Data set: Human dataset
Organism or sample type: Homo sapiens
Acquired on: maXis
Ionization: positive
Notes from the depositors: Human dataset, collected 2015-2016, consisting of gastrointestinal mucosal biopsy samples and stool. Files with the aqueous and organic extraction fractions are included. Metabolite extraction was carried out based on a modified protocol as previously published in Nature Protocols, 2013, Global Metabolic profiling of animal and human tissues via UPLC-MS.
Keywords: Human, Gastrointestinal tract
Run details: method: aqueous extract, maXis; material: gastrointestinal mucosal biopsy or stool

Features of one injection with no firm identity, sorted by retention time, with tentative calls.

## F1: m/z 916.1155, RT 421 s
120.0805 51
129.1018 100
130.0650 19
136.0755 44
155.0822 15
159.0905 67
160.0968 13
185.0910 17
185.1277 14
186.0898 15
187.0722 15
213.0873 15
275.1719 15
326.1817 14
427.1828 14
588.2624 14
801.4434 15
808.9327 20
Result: Fragments with one fitting formula: 130.0650 C9H8N+. No formula scored well. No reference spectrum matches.

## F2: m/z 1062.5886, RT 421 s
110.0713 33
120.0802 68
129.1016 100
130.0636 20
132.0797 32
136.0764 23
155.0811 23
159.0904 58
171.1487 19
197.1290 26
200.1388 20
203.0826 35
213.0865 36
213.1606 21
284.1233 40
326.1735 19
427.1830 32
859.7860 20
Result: No formula scored well. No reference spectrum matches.

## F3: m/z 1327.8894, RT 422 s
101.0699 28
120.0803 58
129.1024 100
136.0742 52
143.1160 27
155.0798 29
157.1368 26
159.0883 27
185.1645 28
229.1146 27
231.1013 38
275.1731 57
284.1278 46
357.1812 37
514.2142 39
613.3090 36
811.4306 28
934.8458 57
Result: Fragments with one fitting formula: 101.0699 C4H9N2O+. No formula scored well. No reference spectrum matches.

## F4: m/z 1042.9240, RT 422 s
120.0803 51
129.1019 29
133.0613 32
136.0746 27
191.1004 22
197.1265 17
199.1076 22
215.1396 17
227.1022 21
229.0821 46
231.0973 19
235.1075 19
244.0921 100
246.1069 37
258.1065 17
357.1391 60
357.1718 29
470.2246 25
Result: No formula scored well. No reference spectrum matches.

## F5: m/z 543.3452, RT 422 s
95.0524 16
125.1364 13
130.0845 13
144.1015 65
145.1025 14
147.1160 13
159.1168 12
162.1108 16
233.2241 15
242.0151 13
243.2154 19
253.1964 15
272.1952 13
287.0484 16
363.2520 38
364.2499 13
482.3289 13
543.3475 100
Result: Fragments with one fitting formula: 159.1168 C12H15+, 147.1160 C11H15+. No formula scored well. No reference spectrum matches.

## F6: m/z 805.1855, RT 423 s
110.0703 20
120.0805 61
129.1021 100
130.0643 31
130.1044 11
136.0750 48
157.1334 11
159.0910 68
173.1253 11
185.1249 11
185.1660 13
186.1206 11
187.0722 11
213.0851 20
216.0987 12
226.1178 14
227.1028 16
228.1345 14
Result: Fragments with one fitting formula: 130.0643 C9H8N+. No formula scored well. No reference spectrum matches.

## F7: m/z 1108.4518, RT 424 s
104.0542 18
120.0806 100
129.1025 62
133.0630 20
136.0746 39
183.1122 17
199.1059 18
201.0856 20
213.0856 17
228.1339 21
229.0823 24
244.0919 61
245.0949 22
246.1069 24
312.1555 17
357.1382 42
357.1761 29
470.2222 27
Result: No formula scored well. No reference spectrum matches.

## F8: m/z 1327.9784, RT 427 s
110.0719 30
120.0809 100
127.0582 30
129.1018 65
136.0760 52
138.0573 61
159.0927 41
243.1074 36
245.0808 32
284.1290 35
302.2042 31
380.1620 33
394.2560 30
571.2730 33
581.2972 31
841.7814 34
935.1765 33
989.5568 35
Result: Fragments with one fitting formula: 136.0760 C8H10NO+. No formula scored well. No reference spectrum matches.

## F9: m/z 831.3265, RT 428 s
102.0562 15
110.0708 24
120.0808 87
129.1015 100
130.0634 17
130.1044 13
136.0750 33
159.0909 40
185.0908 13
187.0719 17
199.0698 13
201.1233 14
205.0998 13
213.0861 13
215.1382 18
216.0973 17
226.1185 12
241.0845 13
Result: No formula scored well. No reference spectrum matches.

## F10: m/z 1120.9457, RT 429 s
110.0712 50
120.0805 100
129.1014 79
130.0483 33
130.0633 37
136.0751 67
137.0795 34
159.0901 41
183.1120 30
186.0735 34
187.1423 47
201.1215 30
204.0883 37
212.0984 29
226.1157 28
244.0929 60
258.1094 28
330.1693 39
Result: No formula scored well. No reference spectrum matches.

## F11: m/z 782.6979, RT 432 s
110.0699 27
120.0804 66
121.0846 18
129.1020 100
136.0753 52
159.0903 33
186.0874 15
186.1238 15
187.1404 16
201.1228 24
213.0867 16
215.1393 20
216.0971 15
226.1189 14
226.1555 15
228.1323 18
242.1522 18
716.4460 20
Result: No formula scored well. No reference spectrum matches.

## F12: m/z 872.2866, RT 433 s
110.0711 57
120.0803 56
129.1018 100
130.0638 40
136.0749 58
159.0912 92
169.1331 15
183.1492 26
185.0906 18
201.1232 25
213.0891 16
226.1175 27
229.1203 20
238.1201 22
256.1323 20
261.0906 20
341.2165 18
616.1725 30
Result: No formula scored well. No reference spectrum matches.

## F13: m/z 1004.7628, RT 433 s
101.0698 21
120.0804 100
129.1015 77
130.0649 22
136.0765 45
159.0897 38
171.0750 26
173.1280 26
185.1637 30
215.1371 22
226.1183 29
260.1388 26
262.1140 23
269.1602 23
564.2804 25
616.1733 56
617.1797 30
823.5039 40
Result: Fragments with one fitting formula: 130.0649 C9H8N+, 101.0698 C4H9N2O+. No formula scored well. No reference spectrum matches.

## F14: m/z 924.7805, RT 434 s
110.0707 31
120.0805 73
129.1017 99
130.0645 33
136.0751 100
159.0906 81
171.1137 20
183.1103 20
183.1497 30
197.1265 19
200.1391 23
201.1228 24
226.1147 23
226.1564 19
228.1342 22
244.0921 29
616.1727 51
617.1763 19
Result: Fragments with one fitting formula: 130.0645 C9H8N+. No formula scored well. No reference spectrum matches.

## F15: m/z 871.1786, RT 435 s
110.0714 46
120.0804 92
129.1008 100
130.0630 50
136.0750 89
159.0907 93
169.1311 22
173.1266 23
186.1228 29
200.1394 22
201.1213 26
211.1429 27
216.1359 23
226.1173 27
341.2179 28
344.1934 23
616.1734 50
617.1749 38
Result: No formula scored well. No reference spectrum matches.

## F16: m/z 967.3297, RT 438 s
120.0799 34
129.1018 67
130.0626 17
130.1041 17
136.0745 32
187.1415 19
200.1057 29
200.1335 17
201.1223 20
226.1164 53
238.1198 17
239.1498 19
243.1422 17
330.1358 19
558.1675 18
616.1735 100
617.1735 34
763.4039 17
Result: No formula scored well. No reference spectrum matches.

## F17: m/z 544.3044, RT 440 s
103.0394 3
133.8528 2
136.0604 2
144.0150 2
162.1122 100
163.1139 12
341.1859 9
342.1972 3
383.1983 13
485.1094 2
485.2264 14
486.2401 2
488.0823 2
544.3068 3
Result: Ranked ion formulas (unconfirmed): C34H42NO5+, score 0.40. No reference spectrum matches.

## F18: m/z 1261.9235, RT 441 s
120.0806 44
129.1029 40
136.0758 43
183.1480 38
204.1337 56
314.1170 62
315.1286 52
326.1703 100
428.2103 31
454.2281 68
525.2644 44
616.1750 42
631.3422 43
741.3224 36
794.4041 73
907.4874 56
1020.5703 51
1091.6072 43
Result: No formula scored well. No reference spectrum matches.

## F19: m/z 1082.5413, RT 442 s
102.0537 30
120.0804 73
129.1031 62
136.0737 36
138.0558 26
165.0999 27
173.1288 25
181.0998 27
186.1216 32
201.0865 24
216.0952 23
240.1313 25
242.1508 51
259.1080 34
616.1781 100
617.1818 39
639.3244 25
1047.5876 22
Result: Fragments with one fitting formula: 102.0537 C4H8NO2+. No formula scored well. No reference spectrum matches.

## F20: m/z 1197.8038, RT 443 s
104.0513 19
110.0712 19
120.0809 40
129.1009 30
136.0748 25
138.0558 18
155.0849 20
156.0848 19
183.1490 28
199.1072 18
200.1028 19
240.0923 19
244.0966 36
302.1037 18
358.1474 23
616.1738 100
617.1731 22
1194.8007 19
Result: Fragments with one fitting formula: 155.0849 C12H11+. No formula scored well. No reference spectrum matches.

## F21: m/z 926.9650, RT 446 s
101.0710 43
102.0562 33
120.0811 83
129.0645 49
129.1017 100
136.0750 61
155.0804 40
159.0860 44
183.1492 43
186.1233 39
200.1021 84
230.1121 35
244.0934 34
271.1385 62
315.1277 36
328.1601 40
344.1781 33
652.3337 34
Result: Fragments with one fitting formula: 101.0710 C4H9N2O+. No formula scored well. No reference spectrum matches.

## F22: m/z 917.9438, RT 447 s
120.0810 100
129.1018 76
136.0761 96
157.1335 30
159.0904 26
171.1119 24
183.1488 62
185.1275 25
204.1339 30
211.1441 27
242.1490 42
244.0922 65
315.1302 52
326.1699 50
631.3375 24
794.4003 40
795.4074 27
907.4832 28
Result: Fragments with one fitting formula: 136.0761 C8H10NO+. No formula scored well. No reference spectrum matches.

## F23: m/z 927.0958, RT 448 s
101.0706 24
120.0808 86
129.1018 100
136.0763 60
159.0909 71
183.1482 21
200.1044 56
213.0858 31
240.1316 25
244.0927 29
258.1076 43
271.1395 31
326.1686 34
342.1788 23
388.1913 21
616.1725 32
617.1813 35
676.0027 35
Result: Fragments with one fitting formula: 136.0763 C8H10NO+, 101.0706 C4H9N2O+. No formula scored well. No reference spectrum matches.

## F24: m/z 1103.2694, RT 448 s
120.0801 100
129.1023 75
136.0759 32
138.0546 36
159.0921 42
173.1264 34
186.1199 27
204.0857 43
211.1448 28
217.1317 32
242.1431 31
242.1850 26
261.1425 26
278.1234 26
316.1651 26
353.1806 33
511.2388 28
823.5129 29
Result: Fragments with one fitting formula: 136.0759 C8H10NO+. No formula scored well. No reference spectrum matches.

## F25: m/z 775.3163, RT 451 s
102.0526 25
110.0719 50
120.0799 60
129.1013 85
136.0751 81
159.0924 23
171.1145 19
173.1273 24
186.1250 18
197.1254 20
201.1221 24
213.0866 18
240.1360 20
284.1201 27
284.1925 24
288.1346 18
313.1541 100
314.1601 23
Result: No formula scored well. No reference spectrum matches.
